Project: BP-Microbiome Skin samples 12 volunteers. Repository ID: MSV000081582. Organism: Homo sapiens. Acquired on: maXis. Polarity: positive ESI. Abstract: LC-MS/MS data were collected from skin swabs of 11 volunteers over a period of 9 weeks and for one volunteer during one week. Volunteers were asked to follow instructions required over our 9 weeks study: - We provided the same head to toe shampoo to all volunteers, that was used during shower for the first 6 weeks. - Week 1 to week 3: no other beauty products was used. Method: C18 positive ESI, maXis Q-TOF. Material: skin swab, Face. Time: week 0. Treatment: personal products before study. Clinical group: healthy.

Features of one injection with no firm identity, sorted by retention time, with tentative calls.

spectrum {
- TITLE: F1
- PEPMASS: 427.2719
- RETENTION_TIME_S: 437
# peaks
(347.3127 1000) = C20H43O4+ (loss of SO3)
(151.0948 573) = C6H15O4+
(348.3192 326)
(89.0582 206) = C4H9O2+
(133.0854 131) = C6H13O3+
(134.0856 126)
(425.3325 116)
(97.1016 85) = C7H13+
(152.1024 83)
(113.1334 76) = C8H17+
}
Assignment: Likely 2-[2-(2-tetradecoxyethoxy)ethoxy]ethyl hydrogen sulfate, CCCCCCCCCCCCCCOCCOCCOCCOS(=O)(=O)O or a close isomer (C20H42O7S, [M+H]+). Likely class: Organic sulfuric acids and derivatives. Confidence 0.71.
Possible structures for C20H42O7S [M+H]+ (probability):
  2-[2-(2-tetradecoxyethoxy)ethoxy]ethyl hydrogen sulfate, CCCCCCCCCCCCCCOCCOCCOCCOS(=O)(=O)O: 0.71
  something else: 0.29

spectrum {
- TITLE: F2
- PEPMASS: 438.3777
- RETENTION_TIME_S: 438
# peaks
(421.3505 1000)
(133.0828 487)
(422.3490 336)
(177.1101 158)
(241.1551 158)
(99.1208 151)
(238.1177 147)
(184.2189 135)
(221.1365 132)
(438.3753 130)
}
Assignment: Ion formula probably C23H52NO6+. Another ion of the same compound would help confirm this.

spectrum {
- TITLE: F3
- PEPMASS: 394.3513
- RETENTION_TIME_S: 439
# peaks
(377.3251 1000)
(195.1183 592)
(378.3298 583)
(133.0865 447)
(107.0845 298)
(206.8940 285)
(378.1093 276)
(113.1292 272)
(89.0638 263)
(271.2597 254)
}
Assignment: Ion formula probably C21H48NO5+. Some main peaks are unassigned, so the spectrum may be mixed.

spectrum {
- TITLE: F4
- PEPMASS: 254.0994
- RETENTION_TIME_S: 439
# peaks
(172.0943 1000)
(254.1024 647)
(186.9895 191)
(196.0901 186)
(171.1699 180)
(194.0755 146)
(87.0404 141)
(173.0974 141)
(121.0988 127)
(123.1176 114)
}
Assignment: No formula scored well. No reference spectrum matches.

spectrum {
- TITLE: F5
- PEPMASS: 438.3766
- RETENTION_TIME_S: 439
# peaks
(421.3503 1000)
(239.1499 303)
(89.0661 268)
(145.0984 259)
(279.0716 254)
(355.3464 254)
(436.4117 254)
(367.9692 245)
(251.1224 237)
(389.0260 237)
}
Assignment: Ion formula probably C23H52NO6+. This scan alone may not settle the call. Some main peaks are unassigned, so the spectrum may be mixed.

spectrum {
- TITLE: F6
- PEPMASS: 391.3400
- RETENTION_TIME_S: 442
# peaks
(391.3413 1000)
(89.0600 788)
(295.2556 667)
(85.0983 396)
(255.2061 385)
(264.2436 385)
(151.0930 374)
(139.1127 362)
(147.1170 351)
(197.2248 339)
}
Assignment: Fragments with one fitting formula: 147.1170 C11H15+, 139.1127 C9H15O+, 89.0600 C4H9O2+. Often a marker: 89.0600 (polyethylene glycol unit); isomers are possible. No formula scored well. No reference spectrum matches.

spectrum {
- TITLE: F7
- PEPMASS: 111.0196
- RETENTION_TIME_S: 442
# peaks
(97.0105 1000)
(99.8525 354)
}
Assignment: Ion formula probably C2H8O3P+. This scan alone may not settle the call.

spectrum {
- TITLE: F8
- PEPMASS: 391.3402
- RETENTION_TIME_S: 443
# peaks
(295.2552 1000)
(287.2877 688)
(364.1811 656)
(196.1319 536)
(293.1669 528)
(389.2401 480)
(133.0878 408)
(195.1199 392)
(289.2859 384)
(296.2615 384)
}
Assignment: Ion formula probably C22H47O5+. This scan alone may not settle the call. Some main peaks are unassigned, so the spectrum may be mixed.

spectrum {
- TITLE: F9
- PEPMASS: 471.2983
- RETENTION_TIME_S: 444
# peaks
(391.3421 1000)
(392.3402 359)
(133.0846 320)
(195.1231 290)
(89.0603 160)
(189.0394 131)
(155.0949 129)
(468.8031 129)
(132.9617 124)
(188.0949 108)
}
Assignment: Losses from the precursor: SO3 to 391.3421. Fragments with one fitting formula: 89.0603 C4H9O2+. Often a marker: 89.0603 (polyethylene glycol unit); isomers are possible. No formula scored well. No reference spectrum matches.

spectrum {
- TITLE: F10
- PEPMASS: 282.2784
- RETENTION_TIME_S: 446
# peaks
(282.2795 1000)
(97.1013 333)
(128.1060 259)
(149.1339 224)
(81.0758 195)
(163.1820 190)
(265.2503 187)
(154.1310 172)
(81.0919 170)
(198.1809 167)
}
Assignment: Ion formula probably C18H36NO+. Some main peaks are unassigned, so the spectrum may be mixed.

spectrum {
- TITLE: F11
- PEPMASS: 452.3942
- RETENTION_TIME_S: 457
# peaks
(435.3683 1000) = C24H51O6+ (loss of NH3)
(436.3724 296)
(133.0847 231)
(452.3935 150) = precursor
(239.1484 148) = C10H23O6+
(89.0578 110)
(177.1113 52)
(134.0876 48)
(285.2791 47)
(329.3059 40)
}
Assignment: [M+NH4]+ of C24H50O6; a weak lead is CCCCCCCCCCCCCCOCCOCCOCCOCCOCCO or something close to it. Likely class: Organooxygen compounds. Confidence 0.65.
Possible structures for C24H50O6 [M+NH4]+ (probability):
  CCCCCCCCCCCCCCOCCOCCOCCOCCOCCO: 0.65
  something else: 0.35

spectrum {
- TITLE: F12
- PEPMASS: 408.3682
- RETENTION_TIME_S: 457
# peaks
(391.3416 1000) = C22H47O5+ (loss of NH3)
(195.1221 192) = C8H19O5+
(392.3453 191)
(133.0853 93)
(89.0595 93)
(408.3680 64) = precursor
(151.0938 42)
(393.3433 40)
(134.0896 40)
(107.0698 33)
}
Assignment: [M+NH4]+ of C22H46O5; a weak lead is 2-[2-[2-(2-tetradecoxyethoxy)ethoxy]ethoxy]ethanol, CCCCCCCCCCCCCCOCCOCCOCCOCCO or something close to it. Likely class: Organooxygen compounds. Confidence 0.60.
Possible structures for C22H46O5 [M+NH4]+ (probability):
  2-[2-[2-(2-tetradecoxyethoxy)ethoxy]ethoxy]ethanol, CCCCCCCCCCCCCCOCCOCCOCCOCCO: 0.60
  something else: 0.40

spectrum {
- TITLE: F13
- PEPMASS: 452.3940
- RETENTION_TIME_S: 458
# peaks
(435.3690 1000) = C24H51O6+ (loss of NH3)
(436.3680 378)
(239.1476 255) = C10H23O6+
(133.0849 213)
(452.3917 193) = precursor
(89.0598 177)
(177.1100 146)
(240.1550 84)
(435.4121 81)
(437.3707 66)
}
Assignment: Likely formula C24H50O6 ([M+NH4]+, ion C24H54NO6+). Likely class: Organooxygen compounds. This scan alone may not settle the call. Confidence 0.93.
Possible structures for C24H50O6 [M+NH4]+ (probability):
  CCCCCCCCCCCCCCOCCOCCOCCOCCOCCO: 0.47
  something else: 0.53

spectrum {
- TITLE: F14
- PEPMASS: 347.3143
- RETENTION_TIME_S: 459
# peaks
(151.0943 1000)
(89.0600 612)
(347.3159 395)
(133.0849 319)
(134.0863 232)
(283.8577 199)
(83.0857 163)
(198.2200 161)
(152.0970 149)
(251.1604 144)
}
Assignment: The ion is C20H43O4+. This scan alone may not settle the call.

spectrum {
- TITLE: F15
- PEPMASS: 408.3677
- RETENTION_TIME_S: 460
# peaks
(391.3419 1000) = C22H47O5+ (loss of NH3)
(195.1213 672) = C8H19O5+
(151.0981 187)
(392.3441 169)
(89.0583 133)
(196.1237 98)
(133.0843 79)
(177.1083 69)
(393.3405 67)
(134.1059 62)
}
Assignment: [M+NH4]+ of C22H46O5; a weak lead is 2-[2-[2-(2-tetradecoxyethoxy)ethoxy]ethoxy]ethanol, CCCCCCCCCCCCCCOCCOCCOCCOCCO or something close to it. Likely class: Organooxygen compounds. Confidence 0.59.
Possible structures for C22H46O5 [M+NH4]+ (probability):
  2-[2-[2-(2-tetradecoxyethoxy)ethoxy]ethoxy]ethanol, CCCCCCCCCCCCCCOCCOCCOCCOCCO: 0.59
  something else: 0.41

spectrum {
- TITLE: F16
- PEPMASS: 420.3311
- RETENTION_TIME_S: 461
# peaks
(171.1383 1000) = C10H19O2+
(339.2892 549) = C21H39O3+ (loss of CH7NO3)
(340.2899 275)
(172.1449 161)
(172.1655 145)
(273.1790 131)
(339.3535 120)
(339.2437 118)
(129.0935 109)
(251.0252 104)
}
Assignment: Tentatively Triethylene glycol bis(2-ethylhexanoate), CCCCC(CC)C(=O)OCCOCCOCCOC(=O)C(CC)CCCC (C22H42O6, [M+NH4]+). This scan alone may not settle the call. Confidence 0.53.
Possible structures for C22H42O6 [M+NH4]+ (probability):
  Triethylene glycol bis(2-ethylhexanoate), CCCCC(CC)C(=O)OCCOCCOCCOC(=O)C(CC)CCCC: 0.53
  2-[2-(2-octanoyloxyethoxy)ethoxy]ethyl octanoate, CCCCCCCC(=O)OCCOCCOCCOC(=O)CCCCCCC: 0.10
  something else: 0.37

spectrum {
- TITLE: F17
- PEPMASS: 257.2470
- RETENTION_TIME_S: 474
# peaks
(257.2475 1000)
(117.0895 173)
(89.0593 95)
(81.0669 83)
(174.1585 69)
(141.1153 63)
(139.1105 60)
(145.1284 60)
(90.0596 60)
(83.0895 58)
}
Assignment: The ion is C16H33O2+.

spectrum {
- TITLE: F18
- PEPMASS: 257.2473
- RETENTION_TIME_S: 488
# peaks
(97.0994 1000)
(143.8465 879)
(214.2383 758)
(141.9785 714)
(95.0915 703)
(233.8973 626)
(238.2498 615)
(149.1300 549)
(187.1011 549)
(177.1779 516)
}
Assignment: Ion formula probably C16H33O2+.

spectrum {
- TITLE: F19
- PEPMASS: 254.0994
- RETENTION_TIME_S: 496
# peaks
(254.0997 1000) = precursor
(172.0960 896) = C8H14NO3+ (loss of C2H3NaO2)
(186.1125 276) = C9H16NO3+ (loss of CHNaO2)
(194.0807 162) = C10H12NO3+ (loss of H5NaO2)
(87.0436 134) = C4H7O2+ (loss of C6H10NNaO3)
(90.9730 116)
(171.1102 112)
(158.0850 109)
(83.0857 104) = C6H11+ (loss of C4H6NNaO5)
(101.0639 94)
}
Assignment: Tentatively 2-[acetyl(2-acetyloxyethyl)amino]ethyl acetate, CC(=O)OCCN(CCOC(C)=O)C(C)=O (C10H17NO5, [M+Na]+). Likely class: Carboxylic acids and derivatives. This scan alone may not settle the call. Confidence 0.55.
Possible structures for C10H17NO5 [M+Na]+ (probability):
  2-[acetyl(2-acetyloxyethyl)amino]ethyl acetate, CC(=O)OCCN(CCOC(C)=O)C(C)=O: 0.55
  something else: 0.45

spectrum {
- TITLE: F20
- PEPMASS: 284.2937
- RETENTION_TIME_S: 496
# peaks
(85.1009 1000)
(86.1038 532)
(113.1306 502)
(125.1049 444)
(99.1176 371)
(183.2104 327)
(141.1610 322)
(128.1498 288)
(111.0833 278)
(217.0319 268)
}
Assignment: Ion formula probably C18H38NO+. Some main peaks are unassigned, so the spectrum may be mixed.

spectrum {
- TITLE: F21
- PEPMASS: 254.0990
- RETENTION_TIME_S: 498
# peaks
(254.0983 1000) = precursor
(172.0943 902) = C6H15NNaO3+ (loss of C4H2O2)
(173.0992 312)
(194.1004 199) = C7H16NO5+ (loss of C3HNa)
(87.0459 191)
(186.1098 158)
(181.0515 156)
(103.0723 131)
(133.1016 131) = C10H13+ (loss of H4NNaO5)
(198.0129 128)
}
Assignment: Ion formula probably C10H17NNaO5+. Confidence 0.53.
Possible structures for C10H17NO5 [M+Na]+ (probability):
  2-[acetyl(2-acetyloxyethyl)amino]ethyl acetate, CC(=O)OCCN(CCOC(C)=O)C(C)=O: 0.46
  something else: 0.54

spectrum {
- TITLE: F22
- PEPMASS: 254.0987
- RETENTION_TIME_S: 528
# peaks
(254.0980 1000) = precursor
(172.0963 808) = C8H14NO3+ (loss of C2H3NaO2)
(87.0438 229) = C4H7O2+ (loss of C6H10NNaO3)
(239.1494 123)
(219.2220 105)
(226.7530 105)
(195.0836 82)
(186.1110 80)
(210.0974 80)
(137.1337 79)
}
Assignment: Tentatively 2-[acetyl(2-acetyloxyethyl)amino]ethyl acetate, CC(=O)OCCN(CCOC(C)=O)C(C)=O (C10H17NO5, [M+Na]+). Likely class: Carboxylic acids and derivatives. This scan alone may not settle the call. Confidence 0.51.
Possible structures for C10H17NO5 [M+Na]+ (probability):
  2-[acetyl(2-acetyloxyethyl)amino]ethyl acetate, CC(=O)OCCN(CCOC(C)=O)C(C)=O: 0.51
  something else: 0.49

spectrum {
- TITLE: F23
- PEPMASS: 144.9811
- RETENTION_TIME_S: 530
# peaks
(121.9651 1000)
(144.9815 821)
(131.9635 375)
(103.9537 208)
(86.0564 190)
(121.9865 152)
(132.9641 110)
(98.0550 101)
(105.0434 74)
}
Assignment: Reads as iron adduct ion (FeC3H7NO2+). Confidence 0.95.

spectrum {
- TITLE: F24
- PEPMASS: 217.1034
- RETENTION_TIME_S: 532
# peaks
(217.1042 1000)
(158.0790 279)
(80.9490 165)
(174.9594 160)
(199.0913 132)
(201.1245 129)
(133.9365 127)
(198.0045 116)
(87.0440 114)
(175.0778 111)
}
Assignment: Reads as inorganic or metal-containing ion. This scan alone may not settle the call. Confidence 0.75.

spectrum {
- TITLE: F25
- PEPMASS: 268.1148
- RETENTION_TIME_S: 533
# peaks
(186.1116 1000) = C9H16NO3+ (loss of C2H3NaO2)
(268.1149 962) = precursor
(101.0584 417) = C5H9O2+ (loss of C6H10NNaO3)
(172.0952 415)
(173.0973 232)
(208.0896 143)
(86.0600 135) = C4H8NO+ (loss of C7H11NaO4)
(194.0830 135)
(139.0469 126)
(223.8675 126)
}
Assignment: Likely formula C11H19NO5 ([M+Na]+, ion C11H19NNaO5+). Likely class: Carboxylic acids and derivatives. This scan alone may not settle the call. Confidence 0.90.
Possible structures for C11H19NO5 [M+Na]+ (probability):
  CCC(=O)OCCN(CCOC(C)=O)C(C)=O (in silico): 0.10
  2-[formyl(2-propanoyloxyethyl)amino]ethyl propanoate, CCC(=O)OCCN(C=O)CCOC(=O)CC: 0.08
  something else: 0.82

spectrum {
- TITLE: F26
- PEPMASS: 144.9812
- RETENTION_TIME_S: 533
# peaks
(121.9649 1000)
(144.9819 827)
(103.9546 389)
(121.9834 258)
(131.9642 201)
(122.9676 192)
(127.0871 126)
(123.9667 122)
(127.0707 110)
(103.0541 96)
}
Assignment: Reads as inorganic or metal-containing ion. This scan alone may not settle the call. Confidence 0.78.

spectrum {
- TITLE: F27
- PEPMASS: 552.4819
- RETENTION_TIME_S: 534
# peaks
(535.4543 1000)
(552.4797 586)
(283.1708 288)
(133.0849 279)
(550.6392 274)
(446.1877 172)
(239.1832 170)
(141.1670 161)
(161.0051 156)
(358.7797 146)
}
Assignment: Ion formula probably C30H66NO7+. This scan alone may not settle the call.

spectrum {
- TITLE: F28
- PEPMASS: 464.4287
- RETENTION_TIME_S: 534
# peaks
(447.4034 1000) = C26H55O5+ (loss of NH3)
(448.4074 304)
(89.0583 178)
(195.1217 159) = C8H19O5+
(133.0857 154)
(449.4077 101)
(341.3396 75)
(447.4624 75)
(447.4967 71)
(464.4283 68) = precursor
}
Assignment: Likely formula C26H54O5 ([M+NH4]+, ion C26H58NO5+). This scan alone may not settle the call. Confidence 0.70.
Possible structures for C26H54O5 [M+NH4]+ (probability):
  2-[2-[2-(2-octadecoxyethoxy)ethoxy]ethoxy]ethanol, CCCCCCCCCCCCCCCCCCOCCOCCOCCOCCO: 0.24
  something else: 0.76

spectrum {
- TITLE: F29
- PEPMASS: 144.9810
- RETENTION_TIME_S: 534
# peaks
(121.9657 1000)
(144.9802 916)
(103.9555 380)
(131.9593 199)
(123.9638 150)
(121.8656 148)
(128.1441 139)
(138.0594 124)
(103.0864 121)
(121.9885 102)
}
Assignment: Reads as inorganic or metal-containing ion. Confidence 0.80.

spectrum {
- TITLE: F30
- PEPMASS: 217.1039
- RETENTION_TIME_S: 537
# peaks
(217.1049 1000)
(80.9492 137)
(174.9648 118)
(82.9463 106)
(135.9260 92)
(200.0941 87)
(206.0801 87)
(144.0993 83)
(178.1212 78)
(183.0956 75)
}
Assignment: Reads as inorganic or metal-containing ion. This scan alone may not settle the call. Confidence 0.77.
